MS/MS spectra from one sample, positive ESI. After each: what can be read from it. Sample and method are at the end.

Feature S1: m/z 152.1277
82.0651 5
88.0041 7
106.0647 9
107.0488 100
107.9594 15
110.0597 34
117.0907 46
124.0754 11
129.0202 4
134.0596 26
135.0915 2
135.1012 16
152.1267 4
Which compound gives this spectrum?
Ion formula C6H18NO3+; adduct and structure open. A better scan would help confirm this. RT = 0.6 min

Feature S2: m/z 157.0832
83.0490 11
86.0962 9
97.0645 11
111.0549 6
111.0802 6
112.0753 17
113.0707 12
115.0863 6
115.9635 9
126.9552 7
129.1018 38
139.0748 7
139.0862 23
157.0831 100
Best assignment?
Small ions: 115.0863 C5H11N2O+, 113.0707 C5H9N2O+, 112.0753 C6H10NO+, 111.0549 C5H7N2O+, 83.0490 C5H7O+. RT = 0.6 min

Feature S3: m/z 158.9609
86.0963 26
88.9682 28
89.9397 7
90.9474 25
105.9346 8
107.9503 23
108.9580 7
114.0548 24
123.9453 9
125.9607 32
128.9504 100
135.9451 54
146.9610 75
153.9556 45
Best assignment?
Likely inorganic or metal-containing ion. RT = 0.7 min

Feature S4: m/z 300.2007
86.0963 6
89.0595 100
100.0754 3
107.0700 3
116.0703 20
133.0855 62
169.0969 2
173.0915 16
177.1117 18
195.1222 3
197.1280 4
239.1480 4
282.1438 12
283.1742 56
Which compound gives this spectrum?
Likely Hexaethylene glycol, OCCOCCOCCOCCOCCOCCO (C12H26O7, [M+NH4]+). RT = 1.4 min.
Structure candidates for C12H26O7 [M+NH4]+, most likely first: Hexaethylene glycol, OCCOCCOCCOCCOCCOCCO: 0.86 | none of these: 0.14
Peak assignments: 89.0595 C4H9O2+ | 133.0855 C6H13O3+ | 283.1742 C12H27O7+

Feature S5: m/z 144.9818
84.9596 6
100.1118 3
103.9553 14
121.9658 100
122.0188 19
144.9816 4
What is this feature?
Likely inorganic or metal-containing ion. RT = 1.5 min

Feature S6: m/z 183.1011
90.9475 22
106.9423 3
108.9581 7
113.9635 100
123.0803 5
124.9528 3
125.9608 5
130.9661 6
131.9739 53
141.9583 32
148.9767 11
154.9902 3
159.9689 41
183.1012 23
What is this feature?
Likely inorganic or metal-containing ion. A better scan would help confirm this. RT = 2.9 min

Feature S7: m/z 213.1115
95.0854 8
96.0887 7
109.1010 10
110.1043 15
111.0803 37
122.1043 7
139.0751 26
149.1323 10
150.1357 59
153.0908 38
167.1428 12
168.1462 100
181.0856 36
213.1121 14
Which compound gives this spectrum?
Ion formula C11H17O4+; adduct and structure open. A better scan would help confirm this. Some main peaks are unassigned, so the spectrum may be mixed. RT = 3.0 min

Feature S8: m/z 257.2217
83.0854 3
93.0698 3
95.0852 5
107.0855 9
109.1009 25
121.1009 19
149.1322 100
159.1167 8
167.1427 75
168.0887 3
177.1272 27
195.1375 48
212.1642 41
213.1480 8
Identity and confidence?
Best ion formula, uncertain: C14H29N2O2+. Another ion of the same compound would help confirm this. RT = 3.0 min.
Peak assignments: 95.0852 C7H11+ | 107.0855 C8H11+ | 109.1009 C8H13+ | 121.1009 C9H13+ | 149.1322 C11H17+ | 167.1427 C11H19O+ | 212.1642 C12H22NO2+

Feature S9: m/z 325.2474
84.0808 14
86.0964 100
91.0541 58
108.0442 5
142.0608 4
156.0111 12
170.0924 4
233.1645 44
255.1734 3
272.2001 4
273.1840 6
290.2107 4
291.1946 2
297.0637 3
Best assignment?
Small ions: 91.0541 C7H7+, 86.0964 C5H12N+, 84.0808 C5H10N+. Often a marker: 91.0541 (benzyl or tropylium), 86.0964 (leucine or isoleucine immonium); isomers are possible. Candidate ion formulas, none certain: C18H33N2O3+, score 0.13. RT = 3.2 min

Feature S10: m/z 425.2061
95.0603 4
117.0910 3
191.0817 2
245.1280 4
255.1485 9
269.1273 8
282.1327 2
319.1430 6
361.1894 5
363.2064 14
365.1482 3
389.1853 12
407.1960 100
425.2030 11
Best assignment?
Best ion formula, uncertain: C24H29N2O5+. RT = 3.4 min.
Structure candidates for C24H28N2O5 [M+H]+, most likely first: CC1CCC2C(OC(=O)C23C=C(c2ccc(N(C)C)cc2)NO3)C2(C)C(=O)C=CC12O: 0.13 | none of these: 0.87
Peak assignments: 255.1485 C16H19N2O+ | 269.1273 C16H17N2O2+ | 319.1430 C20H19N2O2+ | 361.1894 C23H25N2O2+ | 363.2064 C23H27N2O2+ | 389.1853 C24H25N2O3+ | 407.1960 C24H27N2O4+ | 425.2030 C24H29N2O5+ (precursor)

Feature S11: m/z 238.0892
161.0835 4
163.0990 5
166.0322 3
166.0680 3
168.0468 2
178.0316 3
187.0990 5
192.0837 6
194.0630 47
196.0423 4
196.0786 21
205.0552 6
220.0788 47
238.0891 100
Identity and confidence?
C12H16NO2S+; most likely C12H15NO2S as [M+H]+. No structure assigned. RT = 3.5 min.
Peak assignments: 163.0990 C10H13NO+• | 166.0322 C8H8NOS+ | 166.0680 C9H12NS+ | 168.0468 C8H10NOS+ | 178.0316 C9H8NOS+ | 192.0837 C11H14NS+ | 194.0630 C10H12NOS+ | 196.0423 C9H10NO2S+ | 196.0786 C10H14NOS+ | 205.0552 C11H11NOS+• | 220.0788 C12H14NOS+ | 238.0891 C12H16NO2S+ (precursor)

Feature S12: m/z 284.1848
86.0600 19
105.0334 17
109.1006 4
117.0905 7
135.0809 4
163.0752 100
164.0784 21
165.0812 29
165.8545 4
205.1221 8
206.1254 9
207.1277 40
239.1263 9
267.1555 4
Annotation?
Ion formula C15H26NO4+; adduct and structure open. A better scan would help confirm this. Some main peaks are unassigned, so the spectrum may be mixed. RT = 3.5 min

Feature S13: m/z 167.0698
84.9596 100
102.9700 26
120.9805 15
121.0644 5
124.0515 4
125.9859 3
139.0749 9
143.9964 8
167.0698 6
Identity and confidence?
Ion formula C9H11O3+; adduct and structure open. A better scan would help confirm this. Some main peaks are unassigned, so the spectrum may be mixed. RT = 3.6 min

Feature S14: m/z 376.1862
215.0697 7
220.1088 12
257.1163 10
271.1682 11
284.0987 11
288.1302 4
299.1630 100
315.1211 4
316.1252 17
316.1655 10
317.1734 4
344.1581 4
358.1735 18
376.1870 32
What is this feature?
Candidate ion formulas, none certain: C19H26N3O5+, score 0.12. RT = 3.8 min

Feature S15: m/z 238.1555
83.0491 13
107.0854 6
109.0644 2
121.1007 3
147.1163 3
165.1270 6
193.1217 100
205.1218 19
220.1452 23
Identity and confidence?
Precursor loses H2O to 220.1452. Small ions: 107.0854 C8H11+, 83.0491 C5H7O+. Candidate ion formulas, none certain: C10H25NO3P+, score 0.87. If right, neutral C10H24NO3P, [M+H]+. RT = 4.1 min

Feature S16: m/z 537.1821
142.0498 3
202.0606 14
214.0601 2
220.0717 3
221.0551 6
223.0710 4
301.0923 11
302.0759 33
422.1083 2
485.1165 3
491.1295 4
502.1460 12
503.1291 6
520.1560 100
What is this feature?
Precursor loses NH3 to 520.1560, H2O + NH3 to 502.1460. Candidate ion formulas, none certain: C24H33N4O6S2+, score 0.46; C23H29N4O11+, score 0.24. RT = 4.2 min

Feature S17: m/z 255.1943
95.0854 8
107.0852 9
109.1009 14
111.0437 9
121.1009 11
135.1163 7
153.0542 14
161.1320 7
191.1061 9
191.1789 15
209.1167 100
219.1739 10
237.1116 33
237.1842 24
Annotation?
Ion formula C15H27O3+; adduct and structure open. Some main peaks are unassigned, so the spectrum may be mixed. RT = 4.2 min

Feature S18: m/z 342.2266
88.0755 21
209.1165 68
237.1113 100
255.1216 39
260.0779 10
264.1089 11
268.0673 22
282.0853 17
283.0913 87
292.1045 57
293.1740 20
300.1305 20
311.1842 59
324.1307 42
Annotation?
Ion formula C18H32NO5+; adduct and structure open. A better scan would help confirm this. Some main peaks are unassigned, so the spectrum may be mixed. RT = 4.2 min

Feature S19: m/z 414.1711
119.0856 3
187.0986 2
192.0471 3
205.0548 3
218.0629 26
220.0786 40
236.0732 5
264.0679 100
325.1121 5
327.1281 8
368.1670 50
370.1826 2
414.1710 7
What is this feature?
C23H28NO4S+; most likely C23H27NO4S as [M+H]+. No structure assigned. RT = 4.5 min.
Peak assignments: 218.0629 C12H12NOS+ | 220.0786 C12H14NOS+ | 236.0732 C12H14NO2S+ | 264.0679 C13H14NO3S+ | 368.1670 C22H26NO2S+ | 414.1710 C23H28NO4S+ (precursor)

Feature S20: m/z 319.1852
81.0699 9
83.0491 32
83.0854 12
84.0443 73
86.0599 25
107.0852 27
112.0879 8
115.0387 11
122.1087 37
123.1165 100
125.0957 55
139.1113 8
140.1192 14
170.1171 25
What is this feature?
Best ion formula, uncertain: C17H28NaO4+. Another ion of the same compound would help confirm this. RT = 4.5 min.
Peak assignments: 81.0699 C6H9+ | 83.0491 C5H7O+ | 83.0854 C6H11+ | 107.0852 C8H11+ | 115.0387 C5H7O3+ | 123.1165 C9H15+ | 125.0957 C8H13O+ | 139.1113 C9H15O+

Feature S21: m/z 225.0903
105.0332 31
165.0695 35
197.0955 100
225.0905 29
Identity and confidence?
[M+H-H2O]+ of C15H14O3; best candidate, uncertain: methyl 2-hydroxy-2,2-diphenylacetate, COC(=O)C(O)(c1ccccc1)c1ccccc1. RT = 4.6 min.
Structure candidates for C15H14O3 [M+H-H2O]+, most likely first: methyl 2-hydroxy-2,2-diphenylacetate, COC(=O)C(O)(c1ccccc1)c1ccccc1: 0.69 | none of these: 0.31
Peak assignments: 105.0332 C7H5O+ | 165.0695 C13H9+ | 197.0955 C14H13O+ | 225.0905 C15H13O2+ (precursor)

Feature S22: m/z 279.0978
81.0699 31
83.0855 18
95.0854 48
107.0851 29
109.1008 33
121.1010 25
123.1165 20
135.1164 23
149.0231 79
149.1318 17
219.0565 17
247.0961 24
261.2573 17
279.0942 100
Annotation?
Small ions: 135.1164 C10H15+, 123.1165 C9H15+, 121.1010 C9H13+, 109.1008 C8H13+, 107.0851 C8H11+, 95.0854 C7H11+, 83.0855 C6H11+, 81.0699 C6H9+. Candidate ion formulas, none certain: C11H20O6P+, score 0.36. RT = 4.6 min

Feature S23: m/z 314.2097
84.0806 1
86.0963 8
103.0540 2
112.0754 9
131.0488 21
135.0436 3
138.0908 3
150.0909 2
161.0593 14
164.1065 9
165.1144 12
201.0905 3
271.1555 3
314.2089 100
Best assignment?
Candidate ion formulas, none certain: C20H28NO2+, score 0.75. If right, neutral C20H27NO2, [M+H]+. Assuming C20H28NO2+: assigned ions: 201.0905 C13H13O2+, 164.1065 C10H14NO+, 161.0593 C10H9O2+, 150.0909 C9H12NO+, 138.0908 C8H12NO+, 135.0436 C8H7O2+, 131.0488 C9H7O+, 112.0754 C6H10NO+, 103.0540 C8H7+, 86.0963 C5H12N+, 84.0806 C5H10N+. RT = 4.6 min

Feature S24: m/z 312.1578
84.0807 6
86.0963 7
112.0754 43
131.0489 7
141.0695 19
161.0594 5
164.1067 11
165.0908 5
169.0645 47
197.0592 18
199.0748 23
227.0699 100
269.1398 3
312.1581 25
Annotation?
Likely Piperettine, O=C(C=CC=CC=Cc1ccc2c(c1)OCO2)N1CCCCC1 (C19H21NO3, [M+H]+). Class: Benzodioxoles. RT = 4.7 min.
Structure candidates for C19H21NO3 [M+H]+, most likely first: Piperettine, O=C(C=CC=CC=Cc1ccc2c(c1)OCO2)N1CCCCC1: 0.71 | none of these: 0.29
Peak assignments: 84.0807 C5H10N+ tetrahydropyridinium (piperidine type) | 86.0963 C5H12N+ | 112.0754 C6H10NO+ | 131.0489 C9H7O+ | 141.0695 C11H9+ | 161.0594 C10H9O2+ | 164.1067 C10H14NO+ | 165.0908 C10H13O2+ | 169.0645 C12H9O+ | 197.0592 C13H9O2+ | 199.0748 C13H11O2+ | 227.0699 C14H11O3+ | 312.1581 C19H22NO3+ (precursor)

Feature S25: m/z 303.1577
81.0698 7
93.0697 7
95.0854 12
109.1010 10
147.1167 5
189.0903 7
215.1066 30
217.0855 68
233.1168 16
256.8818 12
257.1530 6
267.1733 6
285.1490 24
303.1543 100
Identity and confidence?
Small ions: 147.1167 C11H15+, 109.1010 C8H13+, 95.0854 C7H11+, 93.0697 C7H9+, 81.0698 C6H9+. RT = 4.8 min

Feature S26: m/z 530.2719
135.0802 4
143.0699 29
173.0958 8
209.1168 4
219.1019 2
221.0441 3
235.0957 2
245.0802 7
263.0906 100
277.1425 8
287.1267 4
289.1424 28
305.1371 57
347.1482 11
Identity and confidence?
Best ion formula, uncertain: C29H40NO8+. RT = 5.0 min.
Peak assignments: 143.0699 C7H11O3+ | 173.0958 C12H13O+ | 209.1168 C12H17O3+ | 245.0802 C14H13O4+ | 263.0906 C14H15O5+ | 277.1425 C16H21O4+ | 289.1424 C17H21O4+ | 305.1371 C17H21O5+ | 347.1482 C19H23O6+

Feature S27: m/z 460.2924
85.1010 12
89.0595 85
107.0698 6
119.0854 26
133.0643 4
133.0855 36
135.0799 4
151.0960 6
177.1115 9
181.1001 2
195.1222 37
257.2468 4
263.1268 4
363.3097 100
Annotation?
Likely CCCCCCCCCCCCOCCOCCOCCOCCOS(=O)(=O)O or a close isomer (C20H42O8S, [M+NH4]+). RT = 5.3 min.
Structure candidates for C20H42O8S [M+NH4]+, most likely first: CCCCCCCCCCCCOCCOCCOCCOCCOS(=O)(=O)O: 0.75 | none of these: 0.25
Peak assignments: 85.1010 C6H13+ | 89.0595 C4H9O2+ | 107.0698 C4H11O3+ | 119.0854 C9H11+ | 133.0855 C6H13O3+ | 135.0799 C9H11O+ | 151.0960 C6H15O4+ | 177.1115 C8H17O4+ | 195.1222 C8H19O5+ | 363.3097 C20H43O5+

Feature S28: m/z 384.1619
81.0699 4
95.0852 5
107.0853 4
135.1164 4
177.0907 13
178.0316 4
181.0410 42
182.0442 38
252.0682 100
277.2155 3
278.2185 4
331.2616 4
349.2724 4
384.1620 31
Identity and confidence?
C22H26NO3S+; most likely C22H25NO3S as [M+H]+. No structure assigned. A better scan would help confirm this. RT = 5.4 min.
Peak assignments: 81.0699 C6H9+ | 95.0852 C7H11+ | 135.1164 C10H15+ | 177.0907 C11H13O2+ | 178.0316 C9H8NOS+ | 252.0682 C12H14NO3S+ | 384.1620 C22H26NO3S+ (precursor)

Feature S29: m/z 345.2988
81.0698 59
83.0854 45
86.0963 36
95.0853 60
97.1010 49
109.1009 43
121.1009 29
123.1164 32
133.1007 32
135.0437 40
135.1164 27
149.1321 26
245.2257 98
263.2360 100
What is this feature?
Small ions: 135.1164 C10H15+, 133.1007 C10H13+, 123.1164 C9H15+, 121.1009 C9H13+, 109.1009 C8H13+, 97.1010 C7H13+, 95.0853 C7H11+, 86.0963 C5H12N+, 83.0854 C6H11+, 81.0698 C6H9+. Often a marker: 86.0963 (leucine or isoleucine immonium); isomers are possible. RT = 5.4 min

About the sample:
Source: Homo sapiens
Acquired on: Q Exactive
Sample metadata: method: C18 reverse phase, ESI positive, Q Exactive; clinical group: no disease reported; extract: methanol-water (1:1); material: tooth powder
Data set: phase2 1000 teeth
Keywords: Teeth, Stains
MassIVE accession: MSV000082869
